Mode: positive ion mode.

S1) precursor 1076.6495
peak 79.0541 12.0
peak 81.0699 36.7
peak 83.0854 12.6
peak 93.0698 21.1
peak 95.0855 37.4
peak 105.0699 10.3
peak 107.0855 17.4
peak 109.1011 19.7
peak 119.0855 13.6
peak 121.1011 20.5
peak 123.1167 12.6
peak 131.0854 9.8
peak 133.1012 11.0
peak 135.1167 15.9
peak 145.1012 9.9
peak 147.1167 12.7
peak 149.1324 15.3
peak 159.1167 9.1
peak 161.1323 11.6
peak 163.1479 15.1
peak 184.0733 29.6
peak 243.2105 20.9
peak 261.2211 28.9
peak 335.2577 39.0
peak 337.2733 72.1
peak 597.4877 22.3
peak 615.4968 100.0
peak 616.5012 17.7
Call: Small ions: 163.1479 C12H19+, 161.1323 C12H17+, 159.1167 C12H15+, 149.1324 C11H17+, 147.1167 C11H15+, 145.1012 C11H13+, 135.1167 C10H15+, 131.0854 C10H11+, 123.1167 C9H15+, 119.0855 C9H11+, 109.1011 C8H13+, 107.0855 C8H11+, 105.0699 C8H9+, 95.0855 C7H11+, 93.0698 C7H9+, 83.0854 C6H11+, 81.0699 C6H9+, 79.0541 C6H7+. Observed at 9.1 min.

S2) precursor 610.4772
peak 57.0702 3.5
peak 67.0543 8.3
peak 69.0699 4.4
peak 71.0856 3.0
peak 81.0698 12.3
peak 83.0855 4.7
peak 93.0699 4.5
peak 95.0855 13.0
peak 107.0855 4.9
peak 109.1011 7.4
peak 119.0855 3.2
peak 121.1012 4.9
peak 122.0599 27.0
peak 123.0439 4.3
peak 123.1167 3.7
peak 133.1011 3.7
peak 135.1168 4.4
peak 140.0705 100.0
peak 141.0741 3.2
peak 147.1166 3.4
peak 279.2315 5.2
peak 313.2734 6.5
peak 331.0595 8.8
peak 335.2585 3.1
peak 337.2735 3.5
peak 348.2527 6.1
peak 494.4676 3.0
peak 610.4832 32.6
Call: Small ions: 140.0705 C7H10NO2+, 122.0599 C7H8NO+, 109.1011 C8H13+, 95.0855 C7H11+, 81.0698 C6H9+, 67.0543 C5H7+. Formula candidates: C34H64N3O6+ (100% of fragment height). Observed at 8.8 min.

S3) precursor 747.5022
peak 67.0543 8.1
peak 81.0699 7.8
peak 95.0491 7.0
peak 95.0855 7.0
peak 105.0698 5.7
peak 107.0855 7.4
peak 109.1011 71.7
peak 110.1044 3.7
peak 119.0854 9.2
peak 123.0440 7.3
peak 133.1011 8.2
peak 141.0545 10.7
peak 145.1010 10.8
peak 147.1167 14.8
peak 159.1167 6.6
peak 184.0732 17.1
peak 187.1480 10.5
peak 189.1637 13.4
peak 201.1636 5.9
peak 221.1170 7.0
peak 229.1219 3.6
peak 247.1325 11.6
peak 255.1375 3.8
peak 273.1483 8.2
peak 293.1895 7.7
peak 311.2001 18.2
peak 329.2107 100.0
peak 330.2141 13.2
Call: Small ions: 159.1167 C12H15+, 147.1167 C11H15+, 145.1010 C11H13+, 141.0545 C7H9O3+, 123.0440 C7H7O2+, 119.0854 C9H11+, 109.1011 C8H13+, 107.0855 C8H11+, 105.0698 C8H9+, 95.0855 C7H11+, 95.0491 C6H7O+, 81.0699 C6H9+, 67.0543 C5H7+. Formula candidates: C43H71O10+ (95% of fragment height). Observed at 9.5 min.

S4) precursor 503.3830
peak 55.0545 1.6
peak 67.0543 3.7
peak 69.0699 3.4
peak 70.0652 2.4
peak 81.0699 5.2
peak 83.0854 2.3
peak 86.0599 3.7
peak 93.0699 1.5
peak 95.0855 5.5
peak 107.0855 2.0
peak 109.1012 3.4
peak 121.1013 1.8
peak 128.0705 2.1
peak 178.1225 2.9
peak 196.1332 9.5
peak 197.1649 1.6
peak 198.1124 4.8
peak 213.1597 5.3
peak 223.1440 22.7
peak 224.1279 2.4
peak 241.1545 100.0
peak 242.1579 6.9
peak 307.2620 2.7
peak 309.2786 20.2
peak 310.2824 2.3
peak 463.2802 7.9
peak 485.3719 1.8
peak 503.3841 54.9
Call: Formula candidates: C30H51N2O4+ (87% of fragment height). Top candidate: [M+H]+ of C30H50N2O4. Assuming C30H51N2O4+: fragment formulas: 309.2786 C20H37O2+, 241.1545 C12H21N2O3+, 223.1440 C12H19N2O2+, 213.1597 C11H21N2O2+, 198.1124 C10H16NO3+, 196.1332 C11H18NO2+, 95.0855 C7H11+, 81.0699 C6H9+. Observed at 8.6 min.

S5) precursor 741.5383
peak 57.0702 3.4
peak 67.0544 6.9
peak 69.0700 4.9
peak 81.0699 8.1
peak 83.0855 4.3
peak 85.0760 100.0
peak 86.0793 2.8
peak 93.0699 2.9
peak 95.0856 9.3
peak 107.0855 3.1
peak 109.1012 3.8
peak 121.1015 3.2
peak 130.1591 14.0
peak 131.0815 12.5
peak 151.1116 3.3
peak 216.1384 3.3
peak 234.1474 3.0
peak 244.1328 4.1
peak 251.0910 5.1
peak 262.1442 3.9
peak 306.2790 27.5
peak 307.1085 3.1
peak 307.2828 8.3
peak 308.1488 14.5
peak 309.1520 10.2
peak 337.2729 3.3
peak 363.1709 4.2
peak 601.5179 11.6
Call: Small ions: 131.0815 C5H11N2O2+, 130.1591 C8H20N+, 95.0856 C7H11+, 85.0760 C4H9N2+, 81.0699 C6H9+, 67.0544 C5H7+. Observed at 10.3 min.

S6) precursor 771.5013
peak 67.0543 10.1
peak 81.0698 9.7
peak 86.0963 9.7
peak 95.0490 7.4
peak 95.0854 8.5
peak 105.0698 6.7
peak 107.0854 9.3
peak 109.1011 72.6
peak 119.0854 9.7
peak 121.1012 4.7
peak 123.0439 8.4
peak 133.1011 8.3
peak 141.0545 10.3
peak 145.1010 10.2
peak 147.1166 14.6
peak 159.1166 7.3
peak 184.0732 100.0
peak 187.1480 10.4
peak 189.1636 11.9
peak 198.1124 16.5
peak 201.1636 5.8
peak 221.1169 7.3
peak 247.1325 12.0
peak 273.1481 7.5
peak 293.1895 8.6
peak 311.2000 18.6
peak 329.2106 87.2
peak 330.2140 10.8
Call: Small ions: 159.1166 C12H15+, 147.1166 C11H15+, 145.1010 C11H13+, 141.0545 C7H9O3+, 123.0439 C7H7O2+, 119.0854 C9H11+, 109.1011 C8H13+, 107.0854 C8H11+, 105.0698 C8H9+, 95.0854 C7H11+, 95.0490 C6H7O+, 86.0963 C5H12N+, 81.0698 C6H9+, 67.0543 C5H7+. Observed at 9.2 min.

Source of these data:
Organism or sample type: Alternaria
Instrument: Q Exactive
Method: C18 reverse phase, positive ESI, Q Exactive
Extract: ethyl acetate
Time: 3 weeks
Material: fungal culture extract
Project: Chemical and Genetic Fungal Diversity
Keywords: LCMS, ALTERNARIA
MassIVE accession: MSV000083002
